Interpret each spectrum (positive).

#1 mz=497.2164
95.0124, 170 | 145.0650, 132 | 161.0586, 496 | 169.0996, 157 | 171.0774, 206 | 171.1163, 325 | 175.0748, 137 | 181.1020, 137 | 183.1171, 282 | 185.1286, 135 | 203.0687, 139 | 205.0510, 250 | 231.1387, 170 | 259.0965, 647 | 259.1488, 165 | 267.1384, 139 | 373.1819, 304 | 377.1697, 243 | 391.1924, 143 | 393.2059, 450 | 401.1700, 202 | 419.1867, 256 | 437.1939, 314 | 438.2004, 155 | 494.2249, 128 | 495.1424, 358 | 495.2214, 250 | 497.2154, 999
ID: Tentative composition C28H33O8+. (p = 0.83). Elutes at 5.0 min.
Candidates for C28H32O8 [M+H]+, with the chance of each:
  11-oxogedunin, CC(=O)OC1CC2C(C)(C)C(=O)C=CC2(C)C2C(=O)CC3(C)C(c4ccoc4)OC(=O)C4OC43C12C (0.09)
  CC(=O)OC1CC2C(CC=CC(=O)OC2(C)C)C2=CCC3(C)C(c4ccoc4)OC(=O)C4OC43C21C (0.07)
  not listed (0.84)
Fragment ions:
  497.2154 = C28H33O8+ precursor
  437.1939 = C26H29O6+ (C2H4O2 lost)
  393.2059 = C25H29O4+ (C3H4O4 lost)
  267.1384 = C18H19O2+
  259.1488 = C20H19+
  259.0965 = C15H15O4+
  183.1171 = C14H15+
  175.0748 = C11H11O2+
  171.1163 = C13H15+
  161.0586 = C10H9O2+
  145.0650 = C10H9O+
  95.0124 = C5H3O2+

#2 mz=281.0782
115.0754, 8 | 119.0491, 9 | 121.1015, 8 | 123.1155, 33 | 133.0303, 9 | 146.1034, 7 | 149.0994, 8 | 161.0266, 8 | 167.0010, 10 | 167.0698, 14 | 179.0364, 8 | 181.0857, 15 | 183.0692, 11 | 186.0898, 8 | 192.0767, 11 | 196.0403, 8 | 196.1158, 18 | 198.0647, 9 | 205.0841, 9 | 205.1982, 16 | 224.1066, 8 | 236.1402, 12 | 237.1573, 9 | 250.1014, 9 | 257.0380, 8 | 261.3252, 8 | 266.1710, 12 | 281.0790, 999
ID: Tentative composition C15H14NaO4+. A better scan would help confirm this. Elutes at 5.0 min.

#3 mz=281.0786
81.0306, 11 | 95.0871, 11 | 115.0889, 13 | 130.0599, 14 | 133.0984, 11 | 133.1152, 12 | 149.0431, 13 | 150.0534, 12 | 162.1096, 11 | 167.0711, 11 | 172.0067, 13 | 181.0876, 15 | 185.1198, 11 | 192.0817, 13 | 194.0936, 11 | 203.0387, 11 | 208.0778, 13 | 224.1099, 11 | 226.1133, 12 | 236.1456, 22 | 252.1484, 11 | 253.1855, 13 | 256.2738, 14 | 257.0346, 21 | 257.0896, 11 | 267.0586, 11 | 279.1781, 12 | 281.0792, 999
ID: Tentative composition C15H14NaO4+. A better scan would help confirm this. Elutes at 5.0 min.

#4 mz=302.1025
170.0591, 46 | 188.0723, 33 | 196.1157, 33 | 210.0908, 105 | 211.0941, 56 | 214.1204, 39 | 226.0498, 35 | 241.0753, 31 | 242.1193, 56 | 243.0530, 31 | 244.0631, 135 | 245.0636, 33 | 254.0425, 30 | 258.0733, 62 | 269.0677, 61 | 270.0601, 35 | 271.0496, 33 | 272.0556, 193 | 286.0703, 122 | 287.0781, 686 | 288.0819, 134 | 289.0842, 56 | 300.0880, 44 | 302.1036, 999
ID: Tentative formulas, best first: C16H16NO5+ (46% of fragment height). The first would be C16H15NO5 as [M+H]+. Assuming C16H16NO5+: assigned ions: 286.0703 C15H12NO5+, 272.0556 C14H10NO5+, 226.0498 C13H8NO3+, 210.0908 C14H12NO+, 170.0591 C11H8NO+. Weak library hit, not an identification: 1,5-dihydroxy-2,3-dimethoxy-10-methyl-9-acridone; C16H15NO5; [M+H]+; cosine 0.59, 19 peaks. Elutes at 5.1 min.

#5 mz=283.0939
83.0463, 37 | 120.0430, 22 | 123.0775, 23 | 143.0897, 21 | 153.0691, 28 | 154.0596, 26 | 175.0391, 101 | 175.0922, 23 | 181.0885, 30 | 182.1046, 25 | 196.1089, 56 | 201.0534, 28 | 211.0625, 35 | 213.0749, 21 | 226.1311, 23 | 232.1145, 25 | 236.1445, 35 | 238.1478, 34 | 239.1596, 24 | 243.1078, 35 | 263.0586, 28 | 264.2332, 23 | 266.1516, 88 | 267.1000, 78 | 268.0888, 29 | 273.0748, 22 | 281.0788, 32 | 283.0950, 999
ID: Tentative composition C15H16NaO4+. Elutes at 5.1 min.

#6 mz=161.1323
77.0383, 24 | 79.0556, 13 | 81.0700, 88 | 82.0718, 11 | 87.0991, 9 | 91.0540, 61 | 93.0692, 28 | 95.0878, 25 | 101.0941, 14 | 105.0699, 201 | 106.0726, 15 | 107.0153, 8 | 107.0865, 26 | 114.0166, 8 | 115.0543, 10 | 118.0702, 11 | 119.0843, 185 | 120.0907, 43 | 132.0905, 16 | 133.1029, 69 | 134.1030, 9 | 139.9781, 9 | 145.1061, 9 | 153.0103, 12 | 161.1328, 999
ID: Ion formula C12H17+; adduct and structure open. A better scan would help confirm this. (p = 0.98). Elutes at 5.1 min.
Candidates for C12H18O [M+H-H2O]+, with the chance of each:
  1-ethenyl-2-methyl-5-prop-1-en-2-ylcyclohex-2-en-1-ol, C=CC1(O)CC(C(=C)C)CC=C1C (0.12)
  CC1(C)C2CC=C(C3(O)CC3)C1C2 (0.06)
  3-(6,6-dimethyl-2-bicyclo[3.1.1]hept-2-enyl)prop-2-en-1-ol, CC1(C)C2CC=C(C=CCO)C1C2 (0.03)
  4,7-dimethyl-2,3,4,4a,5,6-hexahydronaphthalen-2-ol, CC1=CC2=CC(O)CC(C)C2CC1 (0.03)
  not listed (0.76)
Fragment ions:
  161.1328 = C12H17+ precursor
  119.0843 = C9H11+ (C3H6 lost)
  105.0699 = C8H9+ (C4H8 lost)
  93.0692 = C7H9+ (C5H8 lost)
  91.0540 = C7H7+ (C5H10 lost)
  81.0700 = C6H9+ (C6H8 lost)
  77.0383 = C6H5+ (C6H12 lost)

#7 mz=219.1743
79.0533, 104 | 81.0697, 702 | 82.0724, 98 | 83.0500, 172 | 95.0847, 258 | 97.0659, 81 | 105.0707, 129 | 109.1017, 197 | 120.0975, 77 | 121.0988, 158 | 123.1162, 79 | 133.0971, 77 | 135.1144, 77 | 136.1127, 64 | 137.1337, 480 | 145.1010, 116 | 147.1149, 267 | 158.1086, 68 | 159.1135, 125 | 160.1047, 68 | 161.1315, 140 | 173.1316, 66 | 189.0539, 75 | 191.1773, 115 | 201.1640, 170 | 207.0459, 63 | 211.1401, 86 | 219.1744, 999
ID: Ion formula C15H23O+; adduct and structure open. Elutes at 5.1 min.

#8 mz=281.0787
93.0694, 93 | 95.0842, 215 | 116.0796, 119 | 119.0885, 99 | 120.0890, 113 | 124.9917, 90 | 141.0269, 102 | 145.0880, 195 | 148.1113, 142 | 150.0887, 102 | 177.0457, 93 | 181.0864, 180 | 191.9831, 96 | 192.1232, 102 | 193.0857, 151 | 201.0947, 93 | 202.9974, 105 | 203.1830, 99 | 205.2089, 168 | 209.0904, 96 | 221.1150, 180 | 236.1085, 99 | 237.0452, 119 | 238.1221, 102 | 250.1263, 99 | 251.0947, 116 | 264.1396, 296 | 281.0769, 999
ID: Tentative composition C15H14NaO4+. A better scan would help confirm this. Elutes at 5.1 min.

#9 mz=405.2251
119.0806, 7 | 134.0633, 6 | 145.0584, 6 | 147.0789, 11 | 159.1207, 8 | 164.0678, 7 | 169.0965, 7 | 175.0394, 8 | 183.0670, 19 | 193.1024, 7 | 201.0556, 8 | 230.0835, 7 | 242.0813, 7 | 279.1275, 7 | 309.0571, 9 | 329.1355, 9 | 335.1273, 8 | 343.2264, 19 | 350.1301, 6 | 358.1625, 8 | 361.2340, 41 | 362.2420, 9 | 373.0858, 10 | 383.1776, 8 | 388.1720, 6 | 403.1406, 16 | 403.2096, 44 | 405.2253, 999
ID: Tentative composition C21H34NaO6+. Elutes at 5.1 min.

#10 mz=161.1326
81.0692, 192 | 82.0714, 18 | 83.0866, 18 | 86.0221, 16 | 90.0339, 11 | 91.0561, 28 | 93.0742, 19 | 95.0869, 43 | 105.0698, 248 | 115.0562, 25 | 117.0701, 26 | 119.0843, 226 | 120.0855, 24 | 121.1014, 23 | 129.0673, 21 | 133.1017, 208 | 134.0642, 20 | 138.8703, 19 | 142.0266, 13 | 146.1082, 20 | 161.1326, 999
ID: Ion formula C12H17+; adduct and structure open. A better scan would help confirm this. (p = 0.98). Elutes at 5.1 min.
Fragment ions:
  161.1326 = C12H17+ precursor
  133.1017 = C10H13+ (C2H4 lost)
  121.1014 = C9H13+ (C3H4 lost)
  119.0843 = C9H11+ (C3H6 lost)
  117.0701 = C9H9+ (C3H8 lost)
  105.0698 = C8H9+ (C4H8 lost)
  81.0692 = C6H9+ (C6H8 lost)

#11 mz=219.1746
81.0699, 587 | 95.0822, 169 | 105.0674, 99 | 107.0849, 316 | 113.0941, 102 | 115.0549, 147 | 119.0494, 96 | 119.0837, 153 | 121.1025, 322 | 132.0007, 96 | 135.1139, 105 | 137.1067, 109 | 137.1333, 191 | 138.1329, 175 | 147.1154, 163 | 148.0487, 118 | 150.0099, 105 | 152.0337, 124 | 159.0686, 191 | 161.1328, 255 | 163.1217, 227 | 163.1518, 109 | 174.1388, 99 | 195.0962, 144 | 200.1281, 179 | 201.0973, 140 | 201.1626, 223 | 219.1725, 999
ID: Ion formula C15H23O+; adduct and structure open. Elutes at 5.1 min.

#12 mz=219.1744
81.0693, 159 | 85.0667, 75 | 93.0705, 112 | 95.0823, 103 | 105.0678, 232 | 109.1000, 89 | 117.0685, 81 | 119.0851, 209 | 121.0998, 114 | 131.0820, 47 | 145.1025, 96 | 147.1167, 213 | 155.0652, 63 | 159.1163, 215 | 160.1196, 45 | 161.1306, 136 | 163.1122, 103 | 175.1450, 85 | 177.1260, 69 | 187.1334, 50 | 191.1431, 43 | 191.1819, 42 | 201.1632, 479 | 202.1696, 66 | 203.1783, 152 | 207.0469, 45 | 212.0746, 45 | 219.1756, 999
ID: Losses from the precursor: H2O to 201.1632, C4H8 to 163.1122. Fragments with one fitting formula: 159.1163 C12H15+, 147.1167 C11H15+, 119.0851 C9H11+, 81.0693 C6H9+. Elutes at 5.2 min.

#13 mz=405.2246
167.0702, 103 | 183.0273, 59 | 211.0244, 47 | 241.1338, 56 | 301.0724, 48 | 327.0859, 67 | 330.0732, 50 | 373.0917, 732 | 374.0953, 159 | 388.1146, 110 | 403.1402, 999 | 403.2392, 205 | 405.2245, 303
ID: Tentative composition C21H34NaO6+. A better scan would help confirm this. Much of the strong signal is not assigned to this ion. Elutes at 5.2 min.

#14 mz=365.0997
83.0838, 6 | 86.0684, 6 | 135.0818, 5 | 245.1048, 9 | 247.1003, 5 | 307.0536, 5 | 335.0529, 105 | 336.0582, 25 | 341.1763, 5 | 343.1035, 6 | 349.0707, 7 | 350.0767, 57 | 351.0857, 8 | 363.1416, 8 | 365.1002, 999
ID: Ion C19H18NaO6+, likely [M+Na]+ of C19H18O6; structure open. A better scan would help confirm this. (p = 0.74). Elutes at 5.3 min.
Fragment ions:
  365.1002 = C19H18NaO6+ precursor
  350.0767 = C18H15NaO6+•
  335.0529 = C17H12NaO6+ (C2H6 lost)

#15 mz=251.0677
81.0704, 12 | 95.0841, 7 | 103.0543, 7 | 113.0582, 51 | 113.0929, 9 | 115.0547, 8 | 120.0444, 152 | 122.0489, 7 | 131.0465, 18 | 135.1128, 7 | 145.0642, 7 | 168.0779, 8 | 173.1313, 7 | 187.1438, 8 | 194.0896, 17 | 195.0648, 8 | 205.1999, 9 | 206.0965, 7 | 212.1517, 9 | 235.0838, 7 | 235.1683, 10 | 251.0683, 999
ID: Ion formula C14H12NaO3+; adduct and structure open. Another ion of the same compound would help confirm this. Elutes at 5.4 min.

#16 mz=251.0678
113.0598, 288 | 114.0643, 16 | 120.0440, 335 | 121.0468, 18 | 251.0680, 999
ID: Ion formula C14H12NaO3+; adduct and structure open. Another ion of the same compound would help confirm this. Elutes at 5.4 min.

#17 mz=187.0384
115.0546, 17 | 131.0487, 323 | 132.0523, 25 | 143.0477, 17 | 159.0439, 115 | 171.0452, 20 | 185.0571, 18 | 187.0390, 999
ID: [M+H]+ of C11H6O3; a weak lead is angelicin, O=c1ccc2ccc3occc3c2o1 or something close to it. A better scan would help confirm this. (p = 0.53). Elutes at 5.4 min.
Candidates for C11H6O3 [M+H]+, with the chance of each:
  O=c1cc2ccoc3ccoc(c1)c23 (0.04)
  angelicin, O=c1ccc2ccc3occc3c2o1 (0.04)
  furo[2,3-g]chromen-6-one, O=c1ccc2cc3occc3cc2o1 (0.03)
  Psoralen, O=c1ccc2cc3ccoc3cc2o1 (0.03)
  Bakuchicin, O=c1ccc2c(ccc3ccoc32)o1 (0.03)
  not listed (0.83)
Fragment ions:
  187.0390 = C11H7O3+ precursor
  159.0439 = C10H7O2+ (CO lost)
  131.0487 = C9H7O+ (C2O2 lost)
  115.0546 = C9H7+ (C2O3 lost)

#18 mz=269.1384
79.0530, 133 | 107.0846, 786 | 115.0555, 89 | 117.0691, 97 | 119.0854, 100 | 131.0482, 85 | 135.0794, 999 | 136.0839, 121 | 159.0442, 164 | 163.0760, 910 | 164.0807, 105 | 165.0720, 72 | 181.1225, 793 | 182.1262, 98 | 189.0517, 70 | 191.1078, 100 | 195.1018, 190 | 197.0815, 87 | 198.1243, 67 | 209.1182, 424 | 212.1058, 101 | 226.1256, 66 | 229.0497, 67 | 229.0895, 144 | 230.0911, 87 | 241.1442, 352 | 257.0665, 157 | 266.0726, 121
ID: Tentative composition C14H21O5+. A better scan would help confirm this. (p = 0.86). Elutes at 5.6 min.
Fragment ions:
  195.1018 = C11H15O3+ (C3H6O2 lost)
  181.1225 = C11H17O2+ (C3H4O3 lost)
  135.0794 = C9H11O+ (C5H10O4 lost)
  131.0482 = C9H7O+ (C5H14O4 lost)
  119.0854 = C9H11+ (C5H10O5 lost)
  117.0691 = C9H9+ (C5H12O5 lost)
  107.0846 = C8H11+ (C6H10O5 lost)

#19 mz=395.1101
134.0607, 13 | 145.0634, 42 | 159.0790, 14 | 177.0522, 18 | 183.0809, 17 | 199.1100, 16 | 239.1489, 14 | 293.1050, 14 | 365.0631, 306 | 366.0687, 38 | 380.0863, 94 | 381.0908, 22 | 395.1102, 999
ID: [M+Na]+ of C20H20O7; probably Tangeritin, COc1ccc(-c2cc(=O)c3c(OC)c(OC)c(OC)c(OC)c3o2)cc1 or a near isomer. (p = 0.71). Elutes at 5.6 min.
Candidates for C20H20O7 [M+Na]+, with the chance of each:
  Tangeritin, COc1ccc(-c2cc(=O)c3c(OC)c(OC)c(OC)c(OC)c3o2)cc1 (0.37)
  5,6,7,8-tetramethoxy-2-(2-methoxyphenyl)chromen-4-one, COc1ccccc1-c1cc(=O)c2c(OC)c(OC)c(OC)c(OC)c2o1 (0.05)
  Sinensetin, COc1ccc(-c2cc(=O)c3c(OC)c(OC)c(OC)cc3o2)cc1OC (0.04)
  not listed (0.54)
Fragment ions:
  395.1102 = C20H20NaO7+ precursor
  380.0863 = C19H17NaO7+•
  365.0631 = C18H14NaO7+ (C2H6 lost)
  183.0809 = C13H11O+
  177.0522 = C8H10NaO3+

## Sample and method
Sample origin: Citrus sinensis
Acquired on: maXis 4G
Preparation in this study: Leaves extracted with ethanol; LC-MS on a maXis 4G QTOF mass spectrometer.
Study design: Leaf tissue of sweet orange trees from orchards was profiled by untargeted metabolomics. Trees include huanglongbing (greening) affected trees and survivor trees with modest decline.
Method: maXis 4G LC-MS
Extract: ethanol
Material: leaf
Study: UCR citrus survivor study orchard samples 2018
